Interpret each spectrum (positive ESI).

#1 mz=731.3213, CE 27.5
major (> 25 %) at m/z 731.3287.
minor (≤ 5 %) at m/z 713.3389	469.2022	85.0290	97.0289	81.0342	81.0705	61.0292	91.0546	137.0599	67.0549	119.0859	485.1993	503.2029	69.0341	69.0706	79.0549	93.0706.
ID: Low-mass fragments fit 119.0859 C9H11+, 97.0289 C5H5O2+, 93.0706 C7H9+, 91.0546 C7H7+, 85.0290 C4H5O2+, 81.0705 C6H9+, 81.0342 C5H5O+, 79.0549 C6H7+, 69.0706 C5H9+, 69.0341 C4H5O+, 67.0549 C5H7+. Commonly read as 91.0546 (benzyl or tropylium), though other structures fit.

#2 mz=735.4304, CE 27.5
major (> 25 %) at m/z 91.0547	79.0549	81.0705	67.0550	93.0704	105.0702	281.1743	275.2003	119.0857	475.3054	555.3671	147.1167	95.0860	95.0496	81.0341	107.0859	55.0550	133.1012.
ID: Precursor loses C6H12O6 to 555.3671. Low-mass fragments fit 147.1167 C11H15+, 133.1012 C10H13+, 119.0857 C9H11+, 107.0859 C8H11+, 105.0702 C8H9+, 95.0860 C7H11+, 95.0496 C6H7O+, 93.0704 C7H9+, 91.0547 C7H7+, 81.0705 C6H9+, 81.0341 C5H5O+, 79.0549 C6H7+, 67.0550 C5H7+. Commonly read as 91.0547 (benzyl or tropylium), though other structures fit. Tentative formulas, best first: C40H63O12+, score 0.49; C33H68O15P+, score 0.11. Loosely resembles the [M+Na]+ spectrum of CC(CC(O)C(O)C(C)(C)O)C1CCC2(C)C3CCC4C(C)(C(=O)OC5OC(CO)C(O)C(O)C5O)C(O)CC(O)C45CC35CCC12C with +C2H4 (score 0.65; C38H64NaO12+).

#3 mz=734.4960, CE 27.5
major (> 25 %) at m/z 184.0732 [C5H15NO4P+].
moderate (5–25 %) at m/z 86.0970 [C5H12N+]	124.9999 [C2H6O4P+]	734.4957 [C38H73NO10P+ (precursor)].
minor (≤ 5 %) at m/z 60.0816 [C3H10N+]	98.9846	71.0737	69.0793	104.1074	313.2732.
ID: Probably PS 32:1, C38H72NO10P, as [M+H]+.

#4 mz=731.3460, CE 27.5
major (> 25 %) at m/z 641.3138 [C30H50NaO13+ (C3H6O3 lost)].
moderate (5–25 %) at m/z 731.3440 [C33H56NaO16+ (precursor)]	413.1779 [C18H30NaO9+]	469.2042 [C21H34NaO10+]	642.3168.
minor (≤ 5 %) at m/z 109.0991	67.0533	85.0269	97.0267	81.0321	67.0573	73.0273	61.0275	243.0847	61.0311	713.3346	173.1143	91.0374.
ID: Ion formula probably C33H56NaO16+.

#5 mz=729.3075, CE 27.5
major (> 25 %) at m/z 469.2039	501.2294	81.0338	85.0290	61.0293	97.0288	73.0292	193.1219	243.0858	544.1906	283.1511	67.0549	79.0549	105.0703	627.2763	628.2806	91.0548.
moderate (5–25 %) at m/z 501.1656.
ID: Low-mass fragments fit 105.0703 C8H9+, 97.0288 C5H5O2+, 91.0548 C7H7+, 85.0290 C4H5O2+, 81.0338 C5H5O+, 79.0549 C6H7+, 67.0549 C5H7+. Commonly read as 91.0548 (benzyl or tropylium), though other structures fit. Tentative formulas, best first: C33H49N2O16+, score 0.48.

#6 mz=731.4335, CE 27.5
major (> 25 %) at m/z 731.4332 [C39H64NaO11+ (precursor)].
moderate (5–25 %) at m/z 519.2941	85.0288 [C4H5O2+]	81.0704 [C6H9+].
minor (≤ 5 %) at m/z 97.0290 [C5H5O2+]	67.0551 [C5H7+]	79.0550 [C6H7+]	453.2098 [C21H34NaO9+]	61.0293 [C2H5O2+]	93.0704 [C7H9+]	73.0293 [C3H5O2+]	91.0396 [C3H7O3+]	69.0343 [C4H5O+]	95.0863 [C7H11+]	57.0342 [C3H5O+]	69.0707 [C5H9+]	101.0238 [C4H5O3+]	91.0551 [C7H7+].
ID: Ion C39H64NaO11+, likely [M+Na]+ of C39H64O11; structure open.

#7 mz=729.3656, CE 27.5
major (> 25 %) at m/z 729.3659 [C34H58NaO15+ (precursor)].
moderate (5–25 %) at m/z 469.2044 [C21H34NaO10+]	501.2299 [C22H38NaO11+].
minor (≤ 5 %) at m/z 85.0290 [C4H5O2+]	61.0293 [C2H5O2+]	97.0288 [C5H5O2+]	283.1516 [C13H24NaO5+]	91.0546 [C7H7+]	73.0290 [C3H5O2+]	79.0548 [C6H7+]	69.0342 [C4H5O+]	67.0549 [C5H7+]	91.0395 [C3H7O3+]	93.0702 [C7H9+]	105.0703 [C8H9+]	193.1221 [C12H17O2+]	243.0843 [C9H16NaO6+]	81.0707 [C6H9+].
ID: Ion formula probably C34H58NaO15+.

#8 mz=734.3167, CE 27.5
major (> 25 %) at m/z 137.0596 [C8H9O2+]	627.2587 [C37H39O9+]	161.0595 [C10H9O2+]	151.0751 [C9H11O2+].
moderate (5–25 %) at m/z 285.1124 [C17H17O4+]	177.0541 [C10H9O3+]	297.1119 [C18H17O4+]	219.1014 [C13H15O3+]	609.2462	265.0849	175.0755 [C11H11O2+]	189.0901	639.2579 [C38H39O9+ (C2H9NO3 lost)]	277.0858 [C18H13O3+]	195.1013 [C11H15O3+]	309.1109	91.0545 [C7H7+]	122.0359.
ID: Ion formula probably C40H48NO12+.

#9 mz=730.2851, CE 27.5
major (> 25 %) at m/z 177.0546 [C10H9O3+]	145.0284 [C9H5O2+]	117.0337 [C8H5O+].
moderate (5–25 %) at m/z 189.0545 [C11H9O3+]	89.0391 [C7H5+]	149.0598 [C9H9O2+]	137.0597 [C8H9O2+]	589.2053 [C33H33O10+]	247.0598 [C13H11O5+].
minor (≤ 5 %) at m/z 325.1429	343.1540	161.0596	311.0917	175.0749	134.0366	178.0582	135.0441	163.0389.
ID: Ion C40H44NO12+, likely [M+NH4]+ of C40H40O12; structure open.
Candidates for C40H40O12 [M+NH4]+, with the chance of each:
Boehmenan, COc1cc(C=CC(=O)OCCCc2cc(OC)c3c(c2)C(COC(=O)C=Cc2ccc(O)c(OC)c2)C(c2ccc(O)c(OC)c2)O3)ccc1O, p=38%
COc1cc(C=CC(=O)OCCCc2ccc(OC)c3c2C(COC(=O)C=Cc2ccc(O)c(OC)c2)C(c2ccc(O)c(OC)c2)O3)ccc1O, p=4%
other, p=58%

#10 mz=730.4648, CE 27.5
major (> 25 %) at m/z 184.0732 [C5H15NO4P+]	86.0970 [C5H12N+].
moderate (5–25 %) at m/z 124.9999 [C2H6O4P+]	60.0816 [C3H10N+].
minor (≤ 5 %) at m/z 730.4654 [C38H69NO10P+ (precursor)]	98.9845	71.0737	104.1073	185.0767.
ID: Probably PC 30:4;O2, C38H69NO10P, as [M]+.

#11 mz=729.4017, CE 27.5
major (> 25 %) at m/z 729.4018 [C35H62NaO14+ (precursor)].
moderate (5–25 %) at m/z 485.2357 [C22H38NaO10+]	71.0498 [C4H7O+]	81.0705 [C6H9+].
minor (≤ 5 %) at m/z 97.0290 [C5H5O2+]	93.0704 [C7H9+]	61.0291 [C2H5O2+]	67.0549 [C5H7+]	85.0290 [C4H5O2+]	133.1014 [C10H13+]	73.0292 [C3H5O2+]	91.0547 [C7H7+]	91.0392 [C3H7O3+]	107.0864 [C8H11+]	57.0342 [C3H5O+]	101.0239 [C4H5O3+]	151.1125 [C10H15O+]	267.1569 [C13H24NaO4+].
ID: Ion C35H62NaO14+, likely [M+Na]+ of C35H62O14; structure open.

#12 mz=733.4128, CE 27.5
major (> 25 %) at m/z 733.4122 [C38H62NaO12+ (precursor)].
moderate (5–25 %) at m/z 535.2864 [C27H44NaO9+]	439.1934 [C20H32NaO9+]	93.0704 [C7H9+]	79.0548 [C6H7+].
minor (≤ 5 %) at m/z 61.0292 [C2H5O2+]	67.0550 [C5H7+]	135.1169 [C10H15+]	81.0705 [C6H9+]	85.0289 [C4H5O2+]	97.0287 [C5H5O2+]	73.0291 [C3H5O2+]	91.0395 [C3H7O3+]	91.0547 [C7H7+]	243.0836 [C9H16NaO6+]	107.0860 [C8H11+]	69.0342 [C4H5O+]	105.0701 [C8H9+].
ID: Ion C38H62NaO12+, likely [M+Na]+ of C38H62O12; structure open.

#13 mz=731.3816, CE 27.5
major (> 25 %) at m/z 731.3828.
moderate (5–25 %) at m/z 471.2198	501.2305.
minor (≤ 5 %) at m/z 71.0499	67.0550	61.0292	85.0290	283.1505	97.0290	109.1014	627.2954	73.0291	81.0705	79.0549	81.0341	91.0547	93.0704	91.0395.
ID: Low-mass fragments fit 109.1014 C8H13+, 97.0290 C5H5O2+, 93.0704 C7H9+, 91.0547 C7H7+, 91.0395 C3H7O3+, 85.0290 C4H5O2+, 81.0705 C6H9+, 81.0341 C5H5O+, 79.0549 C6H7+, 73.0291 C3H5O2+, 71.0499 C4H7O+. Commonly read as 91.0547 (benzyl or tropylium), though other structures fit.

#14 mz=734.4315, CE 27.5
major (> 25 %) at m/z 67.0550 [C5H7+]	109.1014 [C8H13+]	229.1433 [C12H21O4+]	81.0705 [C6H9+]	69.0706 [C5H9+]	91.0547 [C7H7+].
moderate (5–25 %) at m/z 173.1173 [C9H17O3+]	93.0703 [C7H9+]	95.0860 [C7H11+]	79.0549 [C6H7+]	503.3366	55.0551 [C4H7+]	349.2364 [C21H33O4+]	105.0702 [C8H9+]	119.0857 [C9H11+]	275.2003 [C18H27O2+]	383.2426 [C21H35O6+]	107.0859 [C8H11+].
ID: Ion C36H64NO14+, likely [M+NH4]+ of C36H60O14; structure open.

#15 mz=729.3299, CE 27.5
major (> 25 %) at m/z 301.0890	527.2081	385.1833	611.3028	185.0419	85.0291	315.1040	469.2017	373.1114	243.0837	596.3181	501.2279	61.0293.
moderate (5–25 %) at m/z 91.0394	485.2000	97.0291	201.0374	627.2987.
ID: Low-mass fragments fit 97.0291 C5H5O2+, 91.0394 C3H7O3+, 85.0291 C4H5O2+.

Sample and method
Study organism: Stachyurus yunnanensis
Mass spectrometer: Q Exactive
Dataset: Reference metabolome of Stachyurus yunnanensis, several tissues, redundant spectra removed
